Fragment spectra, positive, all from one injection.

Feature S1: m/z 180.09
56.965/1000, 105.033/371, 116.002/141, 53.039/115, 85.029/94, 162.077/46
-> Formula: undetermined. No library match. Eluted at 1303 s.

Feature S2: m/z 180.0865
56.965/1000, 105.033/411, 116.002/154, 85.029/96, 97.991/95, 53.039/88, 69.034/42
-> Formula: undetermined. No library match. Eluted at 1319 s.

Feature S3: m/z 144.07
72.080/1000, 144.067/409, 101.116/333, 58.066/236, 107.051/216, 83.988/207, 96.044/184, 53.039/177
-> Fragments with one fitting formula: 72.080 C4H10N+. Formula: undetermined. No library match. Eluted at 1326 s.

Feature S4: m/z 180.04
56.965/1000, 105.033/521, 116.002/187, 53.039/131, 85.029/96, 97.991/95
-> Fragments with one fitting formula: 85.029 C4H5O2+, 53.039 C4H5+. Formula: undetermined. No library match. Eluted at 1335 s.

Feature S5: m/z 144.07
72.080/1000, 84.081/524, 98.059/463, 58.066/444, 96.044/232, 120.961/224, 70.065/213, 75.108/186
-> Fragments with one fitting formula: 84.081 C5H10N+, 72.080 C4H10N+, 70.065 C4H8N+. Possible markers: 84.081 (lysine or pipecolate immonium), 70.065 (proline immonium). Formula: undetermined. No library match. Eluted at 1352 s.

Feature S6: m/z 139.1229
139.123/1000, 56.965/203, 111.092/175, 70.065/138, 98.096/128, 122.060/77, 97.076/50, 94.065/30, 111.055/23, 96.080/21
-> Possibly a dimer of the ion at 70.065. Fragments with one fitting formula: 111.092 C6H11N2+, 98.096 C6H12N+, 97.076 C5H9N2+, 94.065 C6H8N+, 70.065 C4H8N+. Possible markers: 70.065 (proline immonium). Formula: undetermined. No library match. Eluted at 1395 s.

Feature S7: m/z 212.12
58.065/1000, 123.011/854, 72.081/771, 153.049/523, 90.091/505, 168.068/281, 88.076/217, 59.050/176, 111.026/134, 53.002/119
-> Fragments with one fitting formula: 72.081 C4H10N+, 58.065 C3H8N+. Formula: undetermined. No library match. Eluted at 1435 s.

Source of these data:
Organism: Homo sapiens
Instrument: Q Exactive
This injection: extract: chloroform/methanol/water (1:3:1); method: pHILIC, Q Exactive, positive mode MS/MS; material: urine; clinical group: resistant hypertension patients; smoking: NonSmoker
Study: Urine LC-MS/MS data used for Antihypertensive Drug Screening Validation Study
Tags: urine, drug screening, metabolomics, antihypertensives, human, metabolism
